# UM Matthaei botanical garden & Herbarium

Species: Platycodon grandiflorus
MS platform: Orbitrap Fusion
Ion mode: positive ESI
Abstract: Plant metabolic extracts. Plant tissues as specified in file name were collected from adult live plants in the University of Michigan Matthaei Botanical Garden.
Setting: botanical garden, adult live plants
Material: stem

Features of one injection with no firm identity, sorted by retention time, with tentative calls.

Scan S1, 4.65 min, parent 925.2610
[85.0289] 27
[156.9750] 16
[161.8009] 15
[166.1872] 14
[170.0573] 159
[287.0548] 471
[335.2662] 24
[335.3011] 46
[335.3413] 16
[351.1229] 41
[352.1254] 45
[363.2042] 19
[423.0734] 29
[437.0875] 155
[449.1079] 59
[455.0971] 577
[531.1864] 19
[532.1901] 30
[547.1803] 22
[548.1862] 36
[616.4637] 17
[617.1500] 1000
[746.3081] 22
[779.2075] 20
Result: Tentative composition C39H50NaO24+. Another ion of the same compound would help confirm this. (p = 0.76)

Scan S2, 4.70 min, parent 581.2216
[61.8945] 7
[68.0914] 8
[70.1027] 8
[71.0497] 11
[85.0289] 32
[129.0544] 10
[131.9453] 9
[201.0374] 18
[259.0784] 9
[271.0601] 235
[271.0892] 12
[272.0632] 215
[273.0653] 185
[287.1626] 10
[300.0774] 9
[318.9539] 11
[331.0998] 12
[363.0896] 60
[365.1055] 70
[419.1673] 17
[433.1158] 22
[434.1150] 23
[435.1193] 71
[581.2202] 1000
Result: Tentative composition C28H37O13+. This scan alone may not settle the call. (p = 0.80)

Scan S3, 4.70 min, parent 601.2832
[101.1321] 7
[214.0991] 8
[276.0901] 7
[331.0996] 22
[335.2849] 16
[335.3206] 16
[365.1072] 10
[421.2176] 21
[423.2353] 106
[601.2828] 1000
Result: Ion C27H46NaO13+, likely [M+Na]+ of C27H46O13; structure open. This scan alone may not settle the call. (p = 0.91).
Ranked candidates for C27H46O13 [M+Na]+: CC(=CCOC1OC(CO)C(O)C(O)C1O)CCC=C(C)C(O)CC=C(C)COC1OC(CO)C(O)C(O)C1O (in silico) 0.12; other 0.88

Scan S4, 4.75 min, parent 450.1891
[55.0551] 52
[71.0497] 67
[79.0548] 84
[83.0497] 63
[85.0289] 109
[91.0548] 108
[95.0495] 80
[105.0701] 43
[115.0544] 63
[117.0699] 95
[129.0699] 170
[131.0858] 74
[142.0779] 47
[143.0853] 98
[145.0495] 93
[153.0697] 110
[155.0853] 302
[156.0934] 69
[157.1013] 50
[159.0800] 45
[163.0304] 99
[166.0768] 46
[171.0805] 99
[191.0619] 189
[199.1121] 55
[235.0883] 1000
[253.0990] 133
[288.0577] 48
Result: Tentative composition C26H28NO6+. This scan alone may not settle the call. Much of the strong signal is not assigned to this ion.

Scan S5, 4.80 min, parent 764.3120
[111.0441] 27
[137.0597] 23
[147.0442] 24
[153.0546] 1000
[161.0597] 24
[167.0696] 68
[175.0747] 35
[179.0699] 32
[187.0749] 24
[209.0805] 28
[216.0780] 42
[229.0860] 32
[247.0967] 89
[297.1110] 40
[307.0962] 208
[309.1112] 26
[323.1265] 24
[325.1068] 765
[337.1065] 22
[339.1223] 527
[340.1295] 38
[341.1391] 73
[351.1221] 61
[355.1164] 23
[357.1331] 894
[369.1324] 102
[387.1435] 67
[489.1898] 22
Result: Fragments: 357.1331 C20H21O6+, 153.0546 C8H9O3+. [M+NH4]+ of C37H46O16; a weak lead is COc1cc(C(O)C(CO)Oc2c(OC)cc(C3Oc4c(OC)cc(C=CCO)cc4C3COC3OC(CO)C(O)C(O)C3O)cc2OC)ccc1O or something close to it. (p = 0.50).
Ranked candidates for C37H46O16 [M+NH4]+: COc1cc(C(O)C(CO)Oc2c(OC)cc(C3Oc4c(OC)cc(C=CCO)cc4C3COC3OC(CO)C(O)C(O)C3O)cc2OC)ccc1O 0.13; COc1cc(C(O)C(CO)Oc2c(OC)cc(C3Oc4c(OC)cc(C=CCO)cc4C3CO)cc2OC)ccc1OC1OC(CO)C(O)C(O)C1O (in silico) 0.03; other 0.84

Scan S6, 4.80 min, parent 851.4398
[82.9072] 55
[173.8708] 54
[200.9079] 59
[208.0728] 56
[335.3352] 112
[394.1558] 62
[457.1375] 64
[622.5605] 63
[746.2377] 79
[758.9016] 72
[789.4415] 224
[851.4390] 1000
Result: Tentative composition C42H68NaO16+.

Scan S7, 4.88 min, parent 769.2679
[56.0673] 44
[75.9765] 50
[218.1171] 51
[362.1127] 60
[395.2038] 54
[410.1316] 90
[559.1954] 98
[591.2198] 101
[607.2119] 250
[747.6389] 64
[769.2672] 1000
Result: Ion C37H46NaO16+, likely [M+Na]+ of C37H46O16; structure open. Class: Lignan glycosides. This scan alone may not settle the call. (p = 0.87)

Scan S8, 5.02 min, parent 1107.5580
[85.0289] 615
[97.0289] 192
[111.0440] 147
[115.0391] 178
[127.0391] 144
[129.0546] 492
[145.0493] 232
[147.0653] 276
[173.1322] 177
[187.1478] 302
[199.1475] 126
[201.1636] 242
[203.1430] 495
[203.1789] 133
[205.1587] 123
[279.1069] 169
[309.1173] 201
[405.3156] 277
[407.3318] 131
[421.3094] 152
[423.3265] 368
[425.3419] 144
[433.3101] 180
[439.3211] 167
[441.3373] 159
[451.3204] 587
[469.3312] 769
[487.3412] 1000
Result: [M+H]+ of C53H86O24; a weak lead is CC1(C)CCC2(C(=O)OC3OC(CO)C(O)C(O)C3O)CCC3(C)C(=CCC4C5(C)CC(O)C(OC6OC(CO)C(O)C(OC7OC(CO)C(OC8OCC(O)C(O)C8O)C(O)C7O)C6O)C(C)(CO)C5CCC43C)C2C1 or something close to it. Class: Prenol lipids. (p = 0.51)

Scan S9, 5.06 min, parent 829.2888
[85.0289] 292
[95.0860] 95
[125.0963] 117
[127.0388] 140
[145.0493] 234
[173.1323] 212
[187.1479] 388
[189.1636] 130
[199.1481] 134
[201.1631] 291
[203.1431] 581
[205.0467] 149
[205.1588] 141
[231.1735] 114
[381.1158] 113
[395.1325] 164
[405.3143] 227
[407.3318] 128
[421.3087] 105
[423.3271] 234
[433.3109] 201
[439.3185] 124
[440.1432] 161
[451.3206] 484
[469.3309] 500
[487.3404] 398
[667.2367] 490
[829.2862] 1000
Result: Ion C39H50NaO18+, likely [M+Na]+ of C39H50O18; structure open. Class: Lignan glycosides. This scan alone may not settle the call. (p = 0.92).
Ranked candidates for C39H50O18 [M+Na]+: COc1cc(C2OCC3C(c4cc(OC)c(OC(CO)C(O)c5cc(OC)c(OC6OC(CO)C(O)C(O)C6O)c(OC)c5)c(OC)c4)OCC23)cc(OC)c1O 0.26; COc1cc(C(O)C(CO)Oc2c(OC)cc(C3OCC4C(c5cc(OC)c(OC6OC(CO)C(O)C(O)C6O)c(OC)c5)OCC34)cc2OC)cc(OC)c1O 0.06; other 0.68

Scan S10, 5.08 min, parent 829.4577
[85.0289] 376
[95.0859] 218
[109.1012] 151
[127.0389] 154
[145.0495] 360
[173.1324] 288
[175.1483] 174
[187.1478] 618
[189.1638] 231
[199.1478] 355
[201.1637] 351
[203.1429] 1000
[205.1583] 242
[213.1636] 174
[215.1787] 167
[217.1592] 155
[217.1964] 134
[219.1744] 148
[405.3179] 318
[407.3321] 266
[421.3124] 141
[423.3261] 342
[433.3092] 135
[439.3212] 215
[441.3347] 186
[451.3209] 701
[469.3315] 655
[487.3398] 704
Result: Peaks explained: 487.3398 C30H47O5+, 451.3209 C30H43O3+, 203.1429 C14H19O+. [M+H]+ of C42H68O16; a weak lead is CC1(C)CCC2(C(=O)OC3OC(CO)C(O)C(O)C3O)CCC3(C)C(=CCC4C5(C)CC(O)C(OC6OC(CO)C(O)C(O)C6O)C(C)(CO)C5CCC43C)C2C1O or something close to it. (p = 0.52)

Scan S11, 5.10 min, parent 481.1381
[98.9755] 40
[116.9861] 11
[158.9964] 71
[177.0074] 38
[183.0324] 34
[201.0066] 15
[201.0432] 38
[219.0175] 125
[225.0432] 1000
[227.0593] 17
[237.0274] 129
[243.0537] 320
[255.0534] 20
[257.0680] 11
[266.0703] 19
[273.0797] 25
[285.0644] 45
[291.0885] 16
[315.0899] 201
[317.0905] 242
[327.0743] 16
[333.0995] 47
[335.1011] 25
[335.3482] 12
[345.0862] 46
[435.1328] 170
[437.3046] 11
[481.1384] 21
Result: Reads as siloxane background ion. (p = 0.95)

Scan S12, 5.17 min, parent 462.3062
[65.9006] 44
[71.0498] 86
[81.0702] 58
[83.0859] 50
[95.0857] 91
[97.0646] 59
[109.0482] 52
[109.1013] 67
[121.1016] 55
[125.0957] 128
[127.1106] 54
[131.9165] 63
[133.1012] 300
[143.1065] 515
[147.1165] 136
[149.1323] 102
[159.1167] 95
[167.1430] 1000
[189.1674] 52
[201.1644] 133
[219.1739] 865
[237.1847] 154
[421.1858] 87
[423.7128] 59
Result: Fragments: 219.1739 C15H23O+, 167.1430 C11H19O+. Ion C23H44NO8+, likely [M+NH4]+ of C23H40O8; structure open. (p = 0.80)

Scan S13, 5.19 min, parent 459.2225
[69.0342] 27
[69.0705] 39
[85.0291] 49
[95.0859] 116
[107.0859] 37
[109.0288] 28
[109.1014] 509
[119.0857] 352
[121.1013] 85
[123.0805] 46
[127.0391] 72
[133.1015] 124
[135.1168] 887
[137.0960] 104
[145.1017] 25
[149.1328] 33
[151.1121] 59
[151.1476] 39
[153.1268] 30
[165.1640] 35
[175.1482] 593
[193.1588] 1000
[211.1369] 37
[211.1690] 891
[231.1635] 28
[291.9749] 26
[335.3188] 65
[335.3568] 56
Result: Peaks explained: 211.1690 C13H23O2+, 193.1588 C13H21O+. [M+H]+ of C22H34O10; a weak lead is CC1=CC(=O)CC(C)(C)C1CCC(C)OC1OC(COC(=O)CC(=O)O)C(O)C(O)C1O or something close to it. (p = 0.70).
Ranked candidates for C22H34O10 [M+H]+: CC1=CC(=O)CC(C)(C)C1CCC(C)OC1OC(COC(=O)CC(=O)O)C(O)C(O)C1O 0.70; other 0.30

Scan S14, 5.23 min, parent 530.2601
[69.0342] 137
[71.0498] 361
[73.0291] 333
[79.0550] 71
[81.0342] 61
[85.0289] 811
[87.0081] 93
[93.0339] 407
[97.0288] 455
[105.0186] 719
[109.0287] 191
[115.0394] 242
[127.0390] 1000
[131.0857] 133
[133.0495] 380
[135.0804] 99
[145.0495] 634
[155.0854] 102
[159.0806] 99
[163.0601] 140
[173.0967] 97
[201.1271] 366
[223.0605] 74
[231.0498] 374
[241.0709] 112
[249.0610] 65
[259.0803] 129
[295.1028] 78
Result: Assigned ions: 127.0390 C6H7O3+, 105.0186 C3H5O4+, 85.0289 C4H5O2+. Ion C25H40NO11+, likely [M+NH4]+ of C25H36O11; structure open. (p = 0.73)

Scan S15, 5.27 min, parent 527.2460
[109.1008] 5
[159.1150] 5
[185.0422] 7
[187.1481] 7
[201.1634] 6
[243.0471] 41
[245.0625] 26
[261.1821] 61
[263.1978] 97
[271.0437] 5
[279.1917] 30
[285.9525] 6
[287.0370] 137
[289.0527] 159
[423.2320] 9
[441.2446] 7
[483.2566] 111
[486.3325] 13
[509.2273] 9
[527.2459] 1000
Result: Fragment formulas: 483.2566 C23H40NaO9+, 289.0527 C9H14NaO9+, 287.0370 C9H12NaO9+. Ion C24H40NaO11+, likely [M+Na]+ of C24H40O11; structure open. (p = 0.87)

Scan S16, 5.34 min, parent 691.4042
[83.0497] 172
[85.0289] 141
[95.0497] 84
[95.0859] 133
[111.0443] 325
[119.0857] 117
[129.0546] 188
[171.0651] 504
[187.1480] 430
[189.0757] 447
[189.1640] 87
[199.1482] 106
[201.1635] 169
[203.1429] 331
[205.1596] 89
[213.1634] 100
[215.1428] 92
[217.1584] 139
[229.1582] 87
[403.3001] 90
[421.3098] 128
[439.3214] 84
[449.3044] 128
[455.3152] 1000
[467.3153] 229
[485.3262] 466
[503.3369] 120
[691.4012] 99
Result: Peaks explained: 455.3152 C29H43O4+, 171.0651 C8H11O4+. Ion C38H59O11+, likely [M+H]+ of C38H58O11; structure open. Class: Prenol lipids. (p = 0.83)

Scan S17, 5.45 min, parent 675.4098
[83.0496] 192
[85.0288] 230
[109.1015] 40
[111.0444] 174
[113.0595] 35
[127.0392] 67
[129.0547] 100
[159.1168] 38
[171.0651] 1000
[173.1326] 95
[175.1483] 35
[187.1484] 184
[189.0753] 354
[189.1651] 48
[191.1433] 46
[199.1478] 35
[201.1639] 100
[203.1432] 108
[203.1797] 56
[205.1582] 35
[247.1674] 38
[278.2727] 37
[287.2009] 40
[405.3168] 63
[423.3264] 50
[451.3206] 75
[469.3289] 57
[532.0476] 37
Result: Peaks explained: 189.0753 C8H13O5+, 187.1484 C14H19+, 171.0651 C8H11O4+, 111.0444 C6H7O2+, 85.0288 C4H5O2+, 83.0496 C5H7O+. Ion C38H59O10+, likely [M+H]+ of C38H58O10; structure open. (p = 0.75)

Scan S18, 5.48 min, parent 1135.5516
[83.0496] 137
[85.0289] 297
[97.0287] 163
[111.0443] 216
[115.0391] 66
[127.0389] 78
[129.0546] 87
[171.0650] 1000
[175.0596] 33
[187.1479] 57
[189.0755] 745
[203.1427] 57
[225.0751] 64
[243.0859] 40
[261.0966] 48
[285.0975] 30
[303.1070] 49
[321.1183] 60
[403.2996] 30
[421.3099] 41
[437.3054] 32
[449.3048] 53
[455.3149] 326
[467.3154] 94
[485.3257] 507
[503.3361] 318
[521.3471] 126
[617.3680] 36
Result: Assigned ions: 189.0755 C8H13O5+, 171.0650 C8H11O4+. [M+H]+ of C54H86O25; a weak lead is CC(=O)OC1C(O)C(OC2C(OC(=O)C34CCC(C)(C)CC3C3=CCC5C6(C)CC(O)C(OC7OC(CO)C(O)C(O)C7O)C(CO)(CO)C6CCC5(C)C3(C)CC4O)OCC(O)C2O)OC(C)C1OC1OCC(O)C(O)C1O or something close to it. (p = 0.52)

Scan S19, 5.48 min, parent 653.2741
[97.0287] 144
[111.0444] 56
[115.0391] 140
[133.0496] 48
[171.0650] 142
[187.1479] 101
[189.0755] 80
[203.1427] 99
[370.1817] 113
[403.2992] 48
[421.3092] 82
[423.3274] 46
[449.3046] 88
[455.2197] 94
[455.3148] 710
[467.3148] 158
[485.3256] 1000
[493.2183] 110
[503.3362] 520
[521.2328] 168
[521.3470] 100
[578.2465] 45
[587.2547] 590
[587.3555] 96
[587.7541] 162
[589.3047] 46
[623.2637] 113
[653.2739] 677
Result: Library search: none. No formula scored well. Losses from the precursor: CH2O to 623.2637, C5H8O4 to 521.2328. By mass alone: 115.0391 C5H7O3+, 111.0444 C6H7O2+, 97.0287 C5H5O2+.
